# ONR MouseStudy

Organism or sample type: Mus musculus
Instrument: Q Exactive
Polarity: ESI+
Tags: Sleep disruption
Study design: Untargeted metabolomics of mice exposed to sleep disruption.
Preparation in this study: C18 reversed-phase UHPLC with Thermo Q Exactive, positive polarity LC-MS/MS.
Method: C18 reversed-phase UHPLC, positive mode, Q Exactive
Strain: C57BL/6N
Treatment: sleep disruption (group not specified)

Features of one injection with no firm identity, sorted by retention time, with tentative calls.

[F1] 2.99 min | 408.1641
81.0701 [35] / 100.0756 [36] / 271.0960 [74] C16H15O4+ / 281.0801 [96] C17H13O4+ / 313.1064 [593] C18H17O5+ (loss of C2H9NO3) /
314.1099 [118] / 353.2462 [31] / 355.1177 [999] C20H19O6+ (loss of 2 H2O + NH3) / 356.1208 [256] / 373.1282 [154] C20H21O7+ (loss of H2O + NH3) /
374.1314 [36]
Assignment: C20H26NO8+; most likely C20H22O8 as [M+NH4]+. No structure assigned. (p = 0.73).
Ranked candidates for C20H22O8 [M+NH4]+: 0.43 COc1cc(CCC(=O)O)cc(-c2cc(CCC(=O)O)cc(OC)c2O)c1O | 0.05 COc1ccc(-c2c(C(=O)O)cc(OC)c(OC)c2OC)c(CCC(=O)O)c1 | 0.52 none of these

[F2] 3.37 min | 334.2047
81.0701 [633] C6H9+ / 93.0701 [525] C7H9+ / 95.0856 [787] C7H11+ / 107.0858 [610] C8H11+ / 109.1014 [480] C8H13+ /
119.0858 [503] C9H11+ / 121.1013 [519] / 175.1483 [759] C13H19+ / 193.1594 [479] C13H21O+ / 221.1538 [839] C14H21O2+ /
257.1761 [524] C14H25O4+ (loss of C2H7NS) / 290.1460 [440] / 311.6646 [616] / 317.1774 [999] C16H29O4S+ (loss of NH3)
Assignment: C16H32NO4S+; most likely C16H28O4S as [M+NH4]+. No structure assigned. (p = 0.75)

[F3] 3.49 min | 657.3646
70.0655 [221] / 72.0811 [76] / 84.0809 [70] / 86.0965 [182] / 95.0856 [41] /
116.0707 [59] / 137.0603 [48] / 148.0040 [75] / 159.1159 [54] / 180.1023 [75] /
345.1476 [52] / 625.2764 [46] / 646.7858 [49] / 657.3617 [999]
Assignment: Fragments with one fitting formula: 116.0707 C5H10NO2+, 95.0856 C7H11+, 86.0965 C5H12N+, 84.0809 C5H10N+, 72.0811 C4H10N+, 70.0655 C4H8N+. Often a marker: 86.0965 (leucine or isoleucine immonium), 84.0809 (lysine or pipecolate immonium), 70.0655 (proline immonium); isomers are possible. No confident formula. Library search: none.

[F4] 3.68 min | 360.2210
81.0701 [999] C6H9+ / 93.0698 [563] C7H9+ / 95.0856 [937] C7H11+ / 107.0856 [467] C8H11+ / 109.1014 [551] C8H13+ /
119.0857 [345] C9H11+ / 121.1011 [504] / 131.0853 [377] C10H11+ / 133.1015 [386] / 145.1015 [359] C11H13+ /
187.1478 [339] C14H19+ / 237.1848 [360] C15H25O2+ / 247.1694 [984] C16H23O2+ / 343.1925 [504] C18H31O4S+ (loss of NH3)
Assignment: Best ion formula, uncertain: C18H34NO4S+. (p = 0.76)

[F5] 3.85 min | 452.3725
81.0700 [371] C6H9+ / 95.0856 [366] C7H11+ / 107.0854 [244] C8H11+ / 109.1011 [410] C8H13+ / 121.1011 [279] /
133.1012 [264] / 145.1012 [346] C11H13+ / 159.1169 [409] C12H15+ / 173.1320 [276] C13H17+ / 199.1478 [269] C15H19+ /
381.3156 [999] C27H41O+ (loss of H9NO3) / 382.3185 [300] / 399.3257 [494] C27H43O2+ (loss of 2 H2O + NH3) / 417.3354 [275] C27H45O3+ (loss of H2O + NH3)
Assignment: C27H50NO4+; most likely C27H46O4 as [M+NH4]+. No structure assigned. (p = 0.96).
Ranked candidates for C27H46O4 [M+NH4]+: 0.12 3alpha,7alpha,12alpha-trihydroxy-5beta-cholestan-26-al, CC(C=O)CCCC(C)C1CCC2C3C(O)CC4CC(O)CCC4(C)C3CC(O)C12C | 0.04 5-Cholestene-3beta,7alpha,12alpha,25-tetrol, CC(CCCC(C)(C)O)C1CCC2C3C(O)C=C4CC(O)CCC4(C)C3CC(O)C12C | 0.03 CC(CCC(O)C(C)(C)O)C1CCC2C3C(O)CC4CC(=O)CCC4(C)C3CCC12C | 0.81 none of these

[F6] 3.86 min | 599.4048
70.0655 [93] C4H8N+ / 84.0810 [374] C5H10N+ / 86.0965 [160] C5H12N+ / 93.0698 [82] C7H9+ / 107.0856 [78] C8H11+ /
126.0221 [176] / 130.0862 [172] C6H12NO2+ / 137.0597 [104] C8H9O2+ / 159.1165 [88] C12H15+ / 464.2788 [84] /
465.2857 [353] C29H39NO4+• / 466.2886 [86] / 536.3750 [174] C34H50NO4+ (loss of CH5NO2) / 599.4097 [999] precursor
Assignment: Best ion formula, uncertain: C35H55N2O6+. (p = 0.55)

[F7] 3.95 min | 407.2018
69.0703 [505] C5H9+ / 81.0700 [329] C6H9+ / 95.0854 [467] C7H11+ / 107.0855 [322] C8H11+ / 119.0855 [375] C9H11+ /
121.1012 [354] / 126.0220 [999] / 159.1174 [334] C12H15+ / 161.1328 [330] C12H17+ / 195.1203 [513] /
252.0364 [527] / 353.2470 [935] / 355.2640 [294] / 371.2590 [599]
Assignment: Best ion formula, uncertain: C20H32NaO7+. Another ion of the same compound would help confirm this. (p = 0.63)

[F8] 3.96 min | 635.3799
81.0701 [599] C6H9+ / 95.0856 [999] C7H11+ / 107.0855 [609] C8H11+ / 121.1009 [621] / 147.1169 [619] C11H15+ /
159.1170 [599] C12H15+ / 161.1320 [585] C12H17+ / 175.1481 [804] C13H19+ / 187.1483 [822] C14H19+ / 189.1633 [551] C14H21+ /
201.1633 [736] C15H21+ / 289.1783 [894] C18H25O3+ / 437.3055 [874] C29H41O3+ / 455.3144 [832] C29H43O4+
Assignment: Best ion formula, uncertain: C35H55O10+. Another ion of the same compound would help confirm this. (p = 0.52)

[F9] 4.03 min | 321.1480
69.0701 [67] C5H9+ / 81.0698 [69] C6H9+ / 95.0856 [135] C7H11+ / 107.0854 [67] C8H11+ / 109.1012 [105] C8H13+ /
151.0753 [125] C9H11O2+ / 167.0703 [55] C9H11O3+ / 177.0544 [95] C10H9O3+ / 258.1577 [87] / 259.1715 [125] /
290.1483 [307] / 291.1507 [72] / 303.2289 [64] / 321.1483 [999] precursor
Assignment: Best ion formula, uncertain: C19H22NaO3+. Another ion of the same compound would help confirm this. (p = 0.67)

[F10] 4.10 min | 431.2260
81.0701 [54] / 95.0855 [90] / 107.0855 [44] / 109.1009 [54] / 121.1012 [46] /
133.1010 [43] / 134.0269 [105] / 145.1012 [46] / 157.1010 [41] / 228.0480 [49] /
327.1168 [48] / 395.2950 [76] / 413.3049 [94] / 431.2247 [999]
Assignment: Fragments with one fitting formula: 157.1010 C12H13+, 145.1012 C11H13+, 109.1009 C8H13+, 107.0855 C8H11+, 95.0855 C7H11+, 81.0701 C6H9+. No confident formula. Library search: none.

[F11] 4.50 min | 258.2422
57.0704 [139] C4H9+ / 69.0703 [135] C5H9+ / 81.0701 [247] C6H9+ / 93.0699 [122] C7H9+ / 95.0856 [170] C7H11+ /
109.1011 [178] C8H13+ / 121.1012 [140] / 212.2374 [124] C14H30N+ (loss of CH2O2) / 216.1273 [195] / 225.1323 [620] /
228.2322 [452] C14H30NO+ (loss of CH2O) / 240.2322 [295] C15H30NO+ (loss of H2O) / 240.2686 [210] / 258.2426 [999] precursor
Assignment: The ion is C15H32NO2+. (p = 1.00)
